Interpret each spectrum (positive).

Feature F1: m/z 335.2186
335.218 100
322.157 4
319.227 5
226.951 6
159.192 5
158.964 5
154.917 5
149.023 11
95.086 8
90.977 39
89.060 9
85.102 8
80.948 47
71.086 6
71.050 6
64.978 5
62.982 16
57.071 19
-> Ion formula C18H32NaO4+; adduct and structure open. Another ion of the same compound would help confirm this. RT 331 s.

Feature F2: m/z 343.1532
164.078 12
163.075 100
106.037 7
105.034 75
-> Assigned ions: 163.075 C10H11O2+, 105.034 C7H5O+. [M+H]+ of C20H22O5; best candidate, uncertain: Di(propylene glycol) dibenzoate, CC(COCC(C)OC(=O)c1ccccc1)OC(=O)c1ccccc1. Likely class: Benzene and substituted derivatives. Confidence 0.61. RT 332 s.
Chance of each structure for C20H22O5 [M+H]+: Di(propylene glycol) dibenzoate, CC(COCC(C)OC(=O)c1ccccc1)OC(=O)c1ccccc1: 0.61 | 2-(2-benzoyloxypropoxy)propyl benzoate, CC(COC(=O)c1ccccc1)OCC(C)OC(=O)c1ccccc1: 0.11 | 3-(3-benzoyloxypropoxy)propyl benzoate, O=C(OCCCOCCCOC(=O)c1ccccc1)c1ccccc1: 0.10 | 2-(1-benzoyloxypropan-2-yloxy)propyl benzoate, CC(COC(=O)c1ccccc1)OC(C)COC(=O)c1ccccc1: 0.09 | not listed: 0.09

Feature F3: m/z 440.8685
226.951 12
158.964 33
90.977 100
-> Likely inorganic or metal-containing ion. Confidence 0.80. RT 332 s.

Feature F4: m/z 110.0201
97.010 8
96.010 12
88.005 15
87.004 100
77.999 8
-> Probably not a sample metabolite as such: magnesium adduct ion, MgC2H4N3O+. This scan alone may not settle the call. Confidence 0.89. RT 333 s.

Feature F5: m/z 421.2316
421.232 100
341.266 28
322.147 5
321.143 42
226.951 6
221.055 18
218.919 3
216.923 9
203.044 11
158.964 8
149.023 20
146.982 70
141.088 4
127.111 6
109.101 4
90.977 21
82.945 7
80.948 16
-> Neutral losses: HPO3 to 341.266. [M+Na]+ of C18H39O7P, probably Tri(butoxyethyl)phosphate, CCCCOCCOP(=O)(OCCOCCCC)OCCOCCCC. Likely class: Organic phosphoric acids and derivatives. This scan alone may not settle the call. Confidence 0.80. RT 333 s.
Chance of each structure for C18H39O7P [M+Na]+: Tri(butoxyethyl)phosphate, CCCCOCCOP(=O)(OCCOCCCC)OCCOCCCC: 0.80 | not listed: 0.20

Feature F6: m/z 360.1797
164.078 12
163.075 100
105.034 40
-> [M+NH4]+ of C20H22O5; best candidate, uncertain: Di(propylene glycol) dibenzoate, CC(COCC(C)OC(=O)c1ccccc1)OC(=O)c1ccccc1. Likely class: Benzene and substituted derivatives. Confidence 0.63. RT 333 s.
Chance of each structure for C20H22O5 [M+NH4]+: Di(propylene glycol) dibenzoate, CC(COCC(C)OC(=O)c1ccccc1)OC(=O)c1ccccc1: 0.63 | 2-(2-benzoyloxypropoxy)propyl benzoate, CC(COC(=O)c1ccccc1)OCC(C)OC(=O)c1ccccc1: 0.14 | 2-(1-benzoyloxypropan-2-yloxy)propyl benzoate, CC(COC(=O)c1ccccc1)OC(C)COC(=O)c1ccccc1: 0.06 | 3-(3-benzoyloxypropoxy)propyl benzoate, O=C(OCCCOCCCOC(=O)c1ccccc1)c1ccccc1: 0.04 | not listed: 0.13

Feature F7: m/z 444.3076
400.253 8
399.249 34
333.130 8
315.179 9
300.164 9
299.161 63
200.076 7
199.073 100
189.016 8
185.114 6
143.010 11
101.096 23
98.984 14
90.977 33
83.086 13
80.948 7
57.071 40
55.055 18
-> Fragment formulas: 299.161 C12H28O6P+, 199.073 C6H16O5P+, 57.071 C4H9+. C20H47NO7P+; most likely C20H43O7P as [M+NH4]+. No structure assigned. Confidence 0.84. RT 334 s.

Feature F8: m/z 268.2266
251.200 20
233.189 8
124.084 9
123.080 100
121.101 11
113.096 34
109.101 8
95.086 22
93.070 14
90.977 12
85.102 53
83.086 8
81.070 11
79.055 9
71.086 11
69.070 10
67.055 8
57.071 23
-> Neutral losses: NH3 to 251.200. C16H30NO2+; most likely C16H26O2 as [M+NH4]+. No structure assigned. Confidence 0.81. RT 335 s.

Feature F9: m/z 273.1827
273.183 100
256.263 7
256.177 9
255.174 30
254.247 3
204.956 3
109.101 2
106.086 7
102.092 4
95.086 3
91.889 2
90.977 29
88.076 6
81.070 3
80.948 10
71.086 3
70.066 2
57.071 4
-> Neutral losses: H2O to 255.174. Ion formula C16H26NaO2+; adduct and structure open. Another ion of the same compound would help confirm this. RT 336 s.

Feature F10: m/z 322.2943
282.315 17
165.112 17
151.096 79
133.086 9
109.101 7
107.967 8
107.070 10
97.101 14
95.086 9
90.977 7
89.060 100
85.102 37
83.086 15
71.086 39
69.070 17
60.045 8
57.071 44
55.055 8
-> Assigned ions: 151.096 C6H15O4+, 71.086 C5H11+, 57.071 C4H9+. [M+NH4]+ of C17H36O4; a weak lead is 2-[2-(2-undecoxyethoxy)ethoxy]ethanol, CCCCCCCCCCCOCCOCCOCCO or something close to it. Likely class: Organooxygen compounds. Confidence 0.69. RT 336 s.
Chance of each structure for C17H36O4 [M+NH4]+: 2-[2-(2-undecoxyethoxy)ethoxy]ethanol, CCCCCCCCCCCOCCOCCOCCO: 0.69 | not listed: 0.31

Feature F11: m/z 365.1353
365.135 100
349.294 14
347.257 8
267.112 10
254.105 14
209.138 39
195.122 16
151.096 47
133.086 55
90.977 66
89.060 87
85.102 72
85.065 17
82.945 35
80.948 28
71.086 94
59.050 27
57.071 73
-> [M+Na]+ of C20H22O5; a weak lead is Di(propylene glycol) dibenzoate, CC(COCC(C)OC(=O)c1ccccc1)OC(=O)c1ccccc1 or something close to it. Another ion of the same compound would help confirm this. Confidence 0.55. RT 338 s.

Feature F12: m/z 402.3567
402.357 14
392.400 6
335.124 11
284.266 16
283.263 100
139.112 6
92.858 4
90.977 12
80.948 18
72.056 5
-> Small ions: 139.112 C9H15O+, 72.056 C2H6N3+. Formula candidates: C23H48NO4+, score 0.35. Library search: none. RT 340 s.

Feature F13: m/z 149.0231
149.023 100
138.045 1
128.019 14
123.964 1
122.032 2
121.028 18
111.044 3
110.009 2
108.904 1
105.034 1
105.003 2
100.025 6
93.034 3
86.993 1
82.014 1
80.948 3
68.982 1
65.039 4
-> Neutral losses: CO to 121.028. Fragments: 121.028 C7H5O2+, 65.039 C5H5+. Ion formula C8H5O3+; adduct and structure open. May be an in-source fragment. RT 340 s.

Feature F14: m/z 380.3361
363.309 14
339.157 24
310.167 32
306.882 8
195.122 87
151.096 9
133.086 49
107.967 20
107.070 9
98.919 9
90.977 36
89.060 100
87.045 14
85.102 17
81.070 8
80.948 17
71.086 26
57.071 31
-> Main product ions: 195.122 C8H19O5+, 85.102 C6H13+, 71.086 C5H11+, 57.071 C4H9+. Likely 3,6,9,12-Tetraoxatetracosan-1-ol, CCCCCCCCCCCCOCCOCCOCCOCCO or a close isomer (C20H42O5, [M+NH4]+). Likely class: Organooxygen compounds. Confidence 0.80. RT 341 s.
Chance of each structure for C20H42O5 [M+NH4]+: 3,6,9,12-Tetraoxatetracosan-1-ol, CCCCCCCCCCCCOCCOCCOCCOCCO: 0.80 | not listed: 0.20

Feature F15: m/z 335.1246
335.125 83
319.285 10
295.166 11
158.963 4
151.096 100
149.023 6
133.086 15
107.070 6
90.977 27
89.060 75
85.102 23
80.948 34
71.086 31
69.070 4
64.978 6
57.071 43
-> Ion formula C19H20NaO4+; adduct and structure open. Another ion of the same compound would help confirm this. Confidence 0.96. RT 341 s.

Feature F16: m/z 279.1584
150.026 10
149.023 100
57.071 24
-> Main product ions: 149.023 C8H5O3+, 57.071 C4H9+. [M+H]+ of C16H22O4; a weak lead is Dibutyl phthalate, CCCCOC(=O)c1ccccc1C(=O)OCCCC or something close to it. Likely class: Benzene and substituted derivatives. Confidence 0.55. RT 341 s.
Chance of each structure for C16H22O4 [M+H]+: Dibutyl phthalate, CCCCOC(=O)c1ccccc1C(=O)OCCCC: 0.55 | Diisobutyl phthalate, CC(C)COC(=O)c1ccccc1C(=O)OCC(C)C: 0.11 | not listed: 0.34

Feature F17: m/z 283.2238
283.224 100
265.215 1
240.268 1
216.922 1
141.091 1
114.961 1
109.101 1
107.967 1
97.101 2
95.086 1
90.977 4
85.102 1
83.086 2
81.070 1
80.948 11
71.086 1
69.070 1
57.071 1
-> Best ion formula, uncertain: C15H32NaO3+. Another ion of the same compound would help confirm this. RT 342 s.

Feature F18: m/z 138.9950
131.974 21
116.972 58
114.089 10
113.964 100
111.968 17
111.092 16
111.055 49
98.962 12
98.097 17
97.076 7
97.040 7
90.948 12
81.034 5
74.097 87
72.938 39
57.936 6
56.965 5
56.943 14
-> Likely inorganic or metal-containing ion. Confidence 0.80. RT 343 s.

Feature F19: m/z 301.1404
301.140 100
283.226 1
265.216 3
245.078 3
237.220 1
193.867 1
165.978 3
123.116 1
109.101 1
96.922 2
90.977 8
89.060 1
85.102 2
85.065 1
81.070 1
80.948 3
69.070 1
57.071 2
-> Neutral losses: C4H8 to 245.078. Best ion formula, uncertain: C16H22NaO4+. RT 343 s.

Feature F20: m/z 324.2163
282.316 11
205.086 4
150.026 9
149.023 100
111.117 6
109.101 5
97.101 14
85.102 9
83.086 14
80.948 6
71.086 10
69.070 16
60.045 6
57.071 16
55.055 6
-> C18H30NO4+; most likely C18H26O4 as [M+NH4]+. No structure assigned. Likely class: Benzene and substituted derivatives. This scan alone may not settle the call. Confidence 0.92. RT 343 s.
Chance of each structure for C18H26O4 [M+NH4]+: Dipentyl phthalate, CCCCCOC(=O)c1ccccc1C(=O)OCCCCC: 0.13 | Monoisodecyl phthalate, CC(C)CCCCCCCOC(=O)c1ccccc1C(=O)O: 0.03 | not listed: 0.84

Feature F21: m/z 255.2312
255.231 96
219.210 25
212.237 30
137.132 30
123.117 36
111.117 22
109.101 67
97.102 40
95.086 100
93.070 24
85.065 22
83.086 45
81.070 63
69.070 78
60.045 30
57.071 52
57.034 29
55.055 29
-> Neutral losses: 2 H2O to 219.210. Assigned ions: 109.101 C8H13+, 95.086 C7H11+, 81.070 C6H9+, 69.070 C5H9+. C16H31O2+; most likely C16H30O2 as [M+H]+. No structure assigned. Confidence 0.82. RT 344 s.

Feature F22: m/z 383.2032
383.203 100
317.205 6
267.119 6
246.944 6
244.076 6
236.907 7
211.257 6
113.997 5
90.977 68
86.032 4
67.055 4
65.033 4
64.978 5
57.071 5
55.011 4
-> Best ion formula, uncertain: C18H32NaO7+. Another ion of the same compound would help confirm this. RT 344 s.

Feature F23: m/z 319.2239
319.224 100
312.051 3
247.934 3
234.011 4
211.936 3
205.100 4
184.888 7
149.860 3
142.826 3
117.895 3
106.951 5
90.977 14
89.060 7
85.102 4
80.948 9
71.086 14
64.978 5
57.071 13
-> Ion formula C18H32NaO3+; adduct and structure open. Another ion of the same compound would help confirm this. RT 346 s.

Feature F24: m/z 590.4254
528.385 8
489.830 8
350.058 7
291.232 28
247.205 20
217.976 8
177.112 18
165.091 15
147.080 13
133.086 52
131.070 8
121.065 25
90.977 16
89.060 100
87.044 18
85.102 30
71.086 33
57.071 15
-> Fragment formulas: 291.232 C19H31O2+, 85.102 C6H13+, 71.086 C5H11+. [M+NH4]+ of C31H56O9; a weak lead is CCCCCCCCCc1ccc(OCCOCCOCCOCCOCCOCCOCCOCCO)cc1 or something close to it. Likely class: Phenol ethers. Confidence 0.53. RT 346 s.
Chance of each structure for C31H56O9 [M+NH4]+: CCCCCCCCCc1ccc(OCCOCCOCCOCCOCCOCCOCCOCCO)cc1: 0.42 | CCCCCCC(C)(C)c1ccc(OCCOCCOCCOCCOCCOCCOCCOCCO)cc1: 0.07 | CCC(C)CCC(CC)c1ccc(OCCOCCOCCOCCOCCOCCOCCOCCO)cc1: 0.03 | not listed: 0.48

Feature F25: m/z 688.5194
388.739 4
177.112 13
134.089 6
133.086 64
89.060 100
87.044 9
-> Main product ions: 177.112 C8H17O4+, 133.086 C6H13O3+, 89.060 C4H9O2+. C34H74NO12+; most likely C34H70O12 as [M+NH4]+. No structure assigned. Likely class: Organooxygen compounds. Confidence 0.85. RT 347 s.
Chance of each structure for C34H70O12 [M+NH4]+: CCCCCCCCCCCCOCCOCCOCCOCCOCCOCCOCCOCCOCCOCCOCCO: 0.36 | CCCCCCCCCCC(C)OCCOCCOCCOCCOCCOCCOCCOCCOCCOCCOCCO (in silico): 0.04 | not listed: 0.60

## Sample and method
Instrument: Q Exactive
Sample: run type: blank
Data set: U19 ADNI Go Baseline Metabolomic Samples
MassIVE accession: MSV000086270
